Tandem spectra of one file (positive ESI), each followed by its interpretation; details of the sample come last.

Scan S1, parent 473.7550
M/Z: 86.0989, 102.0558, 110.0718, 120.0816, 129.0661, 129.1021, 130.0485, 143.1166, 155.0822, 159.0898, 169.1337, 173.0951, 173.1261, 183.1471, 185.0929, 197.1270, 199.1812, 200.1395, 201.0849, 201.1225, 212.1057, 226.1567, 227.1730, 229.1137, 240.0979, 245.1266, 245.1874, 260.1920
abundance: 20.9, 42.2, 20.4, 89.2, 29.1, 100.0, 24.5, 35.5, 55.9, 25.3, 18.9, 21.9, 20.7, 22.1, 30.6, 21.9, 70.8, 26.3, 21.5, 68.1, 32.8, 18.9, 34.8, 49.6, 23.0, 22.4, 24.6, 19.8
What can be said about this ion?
By mass alone: 169.1337 C9H17N2O+, 129.0661 C5H9N2O2+, 102.0558 C4H8NO2+. No formula scored well. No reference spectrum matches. tR 4.0 min.

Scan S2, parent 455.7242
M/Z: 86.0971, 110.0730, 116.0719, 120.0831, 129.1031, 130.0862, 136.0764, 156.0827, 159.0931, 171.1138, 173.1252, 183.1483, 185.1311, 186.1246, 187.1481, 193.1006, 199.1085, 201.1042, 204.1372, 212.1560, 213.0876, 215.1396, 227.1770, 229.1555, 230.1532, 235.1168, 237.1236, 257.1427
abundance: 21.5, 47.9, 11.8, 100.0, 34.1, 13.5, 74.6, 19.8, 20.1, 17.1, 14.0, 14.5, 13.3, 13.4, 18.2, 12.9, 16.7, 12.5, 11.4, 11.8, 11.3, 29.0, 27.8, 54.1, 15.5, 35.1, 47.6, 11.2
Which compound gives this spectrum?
By mass alone: 136.0764 C8H10NO+, 129.1031 C6H13N2O+, 86.0971 C5H12N+. Possible markers: 136.0764 (tyrosine immonium), 86.0971 (leucine or isoleucine immonium). No formula scored well. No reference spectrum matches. tR 3.9 min.

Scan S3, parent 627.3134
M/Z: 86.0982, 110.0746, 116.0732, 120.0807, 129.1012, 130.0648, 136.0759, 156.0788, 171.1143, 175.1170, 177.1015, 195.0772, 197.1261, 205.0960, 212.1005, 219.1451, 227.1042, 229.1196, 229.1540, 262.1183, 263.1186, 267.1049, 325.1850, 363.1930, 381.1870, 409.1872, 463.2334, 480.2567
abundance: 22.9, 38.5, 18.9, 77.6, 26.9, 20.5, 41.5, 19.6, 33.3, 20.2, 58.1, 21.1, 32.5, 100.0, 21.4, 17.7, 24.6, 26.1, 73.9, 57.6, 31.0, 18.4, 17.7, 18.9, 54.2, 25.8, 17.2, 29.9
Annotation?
Tentative composition C31H43N6O8+. A better scan would help confirm this. tR 4.0 min.
Annotated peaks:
- 480.2567 C23H36N4O7+•
- 381.1870 C16H25N6O5+
- 325.1850 C14H29O8+
- 267.1049 C6H15N6O6+
- 263.1186 C17H15N2O+
- 262.1183 C13H16N3O3+
- 229.1540 C11H21N2O3+
- 229.1196 C11H13N6+
- 227.1042 C11H11N6+
- 219.1451 C8H19N4O3+
- 205.0960 C9H11N5O+•
- 197.1261 C8H15N5O+•
- 195.0772 C9H11N2O3+
- 177.1015 C10H13N2O+
- 136.0759 C8H10NO+
- 130.0648 C9H8N+
- 120.0807 C8H10N+
Ranked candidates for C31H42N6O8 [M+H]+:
- CC(C)CC(NC(=O)C(Cc1ccccc1)NC(=O)CNC(=O)CNC(=O)C(Cc1ccc(O)cc1)NC(=O)C(C)N)C(=O)O (10%)
- CCC(C)C(N)C(=O)NCC(=O)NC(Cc1ccccc1)C(=O)NCC(=O)NC(CO)C(=O)NC(Cc1ccccc1)C(=O)O (8%)
- CC(C)CC(NC(=O)C(Cc1ccccc1)NC(=O)CNC(=O)CNC(=O)C(N)Cc1ccc(O)cc1)C(=O)NC(C)C(=O)O (5%)
- CC(C)CC(NC(=O)C(Cc1ccccc1)NC(=O)CNC(=O)C(CCC(N)=O)NC(=O)C(N)Cc1ccc(O)cc1)C(=O)O (3%)
- CC(C)CC(NC(=O)C(Cc1ccccc1)NC(=O)C(N)CCC(=O)O)C(=O)NC(Cc1ccc(O)cc1)C(=O)NCC(N)=O (3%)
- not listed (71%)

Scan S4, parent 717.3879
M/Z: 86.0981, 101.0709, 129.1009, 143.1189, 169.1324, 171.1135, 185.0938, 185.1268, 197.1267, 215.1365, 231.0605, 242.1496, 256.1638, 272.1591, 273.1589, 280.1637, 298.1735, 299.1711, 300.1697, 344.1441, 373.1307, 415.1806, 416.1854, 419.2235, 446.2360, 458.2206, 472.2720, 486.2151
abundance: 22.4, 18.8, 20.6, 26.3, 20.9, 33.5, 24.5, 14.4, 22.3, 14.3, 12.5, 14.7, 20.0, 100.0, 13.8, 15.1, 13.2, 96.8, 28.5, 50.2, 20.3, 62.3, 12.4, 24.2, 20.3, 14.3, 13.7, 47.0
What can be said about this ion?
By mass alone: 101.0709 C4H9N2O+. No formula scored well. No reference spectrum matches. tR 3.9 min.

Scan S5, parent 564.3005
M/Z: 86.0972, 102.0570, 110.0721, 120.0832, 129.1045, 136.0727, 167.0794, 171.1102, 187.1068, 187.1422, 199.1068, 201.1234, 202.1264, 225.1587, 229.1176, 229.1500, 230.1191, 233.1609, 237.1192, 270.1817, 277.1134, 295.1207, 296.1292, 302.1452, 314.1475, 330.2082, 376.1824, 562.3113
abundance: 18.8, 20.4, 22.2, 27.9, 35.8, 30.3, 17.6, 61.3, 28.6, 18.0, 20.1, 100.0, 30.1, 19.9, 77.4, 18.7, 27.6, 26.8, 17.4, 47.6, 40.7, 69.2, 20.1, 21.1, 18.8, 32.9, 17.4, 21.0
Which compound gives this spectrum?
Tentative composition C27H42N5O8+. tR 3.9 min.
Annotated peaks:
- 376.1824 C14H26N5O7+
- 302.1452 C11H20N5O5+
- 296.1292 C18H18NO3+
- 295.1207 C18H17NO3+•
- 277.1134 C9H17N4O6+
- 270.1817 C13H24N3O3+
- 237.1192 C7H17N4O5+
- 233.1609 C9H21N4O3+
- 229.1176 C10H17N2O4+
- 201.1234 C9H17N2O3+
- 187.1068 C8H15N2O3+
- 110.0721 C5H8N3+
- 86.0972 C5H12N+
Ranked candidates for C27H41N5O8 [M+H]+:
- CC(C)CC(NC(=O)CN)C(=O)NC(Cc1ccccc1)C(=O)NC(CCC(=O)O)C(=O)NC(C(=O)O)C(C)C (5%)
- CC(C)CC(NC(=O)C(Cc1ccccc1)NC(=O)C(CCC(=O)O)NC(=O)C(N)C(C)C)C(=O)NCC(=O)O (4%)
- CCC(C)C(NC(=O)C(Cc1ccccc1)NC(=O)C(CC(C)C)NC(=O)CN)C(=O)NC(CC(=O)O)C(=O)O (4%)
- not listed (87%)

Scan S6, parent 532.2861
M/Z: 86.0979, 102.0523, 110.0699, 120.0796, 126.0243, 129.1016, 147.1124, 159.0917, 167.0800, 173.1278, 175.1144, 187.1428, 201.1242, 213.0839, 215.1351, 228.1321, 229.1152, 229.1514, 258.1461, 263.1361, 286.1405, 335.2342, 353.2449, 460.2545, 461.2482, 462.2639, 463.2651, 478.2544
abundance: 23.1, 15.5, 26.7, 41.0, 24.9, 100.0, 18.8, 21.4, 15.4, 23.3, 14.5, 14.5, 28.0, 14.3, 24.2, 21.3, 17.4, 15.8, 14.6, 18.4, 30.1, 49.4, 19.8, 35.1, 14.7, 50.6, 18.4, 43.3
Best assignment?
By mass alone: 159.0917 C10H11N2+, 147.1124 C6H15N2O2+. Possible markers: 159.0917 (tryptophan immonium). No formula scored well. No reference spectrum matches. tR 3.9 min.

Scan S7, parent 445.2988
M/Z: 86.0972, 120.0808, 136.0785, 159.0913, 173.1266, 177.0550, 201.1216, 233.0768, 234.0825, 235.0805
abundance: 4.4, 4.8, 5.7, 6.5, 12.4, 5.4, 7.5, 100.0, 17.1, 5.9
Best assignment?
Likely formula C21H40N4O6 ([M+H]+, ion C21H41N4O6+). A better scan would help confirm this. tR 4.0 min.
Annotated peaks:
- 233.0768 C8H13N2O6+
- 177.0550 C10H9O3+
- 159.0913 C10H11N2+
- 120.0808 C8H10N+
- 86.0972 C5H12N+

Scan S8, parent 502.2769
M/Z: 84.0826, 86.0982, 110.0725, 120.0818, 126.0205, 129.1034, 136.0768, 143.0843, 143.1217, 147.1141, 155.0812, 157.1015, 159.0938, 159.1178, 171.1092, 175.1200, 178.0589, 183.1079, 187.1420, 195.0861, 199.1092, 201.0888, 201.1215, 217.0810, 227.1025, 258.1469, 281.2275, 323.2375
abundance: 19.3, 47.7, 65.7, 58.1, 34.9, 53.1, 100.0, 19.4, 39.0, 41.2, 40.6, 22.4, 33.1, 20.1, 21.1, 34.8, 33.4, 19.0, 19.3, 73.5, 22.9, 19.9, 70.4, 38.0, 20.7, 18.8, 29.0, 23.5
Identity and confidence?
By mass alone: 157.1015 C12H13+. No formula scored well. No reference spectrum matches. tR 4.0 min.

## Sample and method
Sample origin: Mus musculus
Mass spectrometer: maXis 4G
Treatment: vehicle
Material: jejunum
Extract: methanol-water (7:3)
Project: Bile acids gavage experiment
Keywords: bile acids, mice
MassIVE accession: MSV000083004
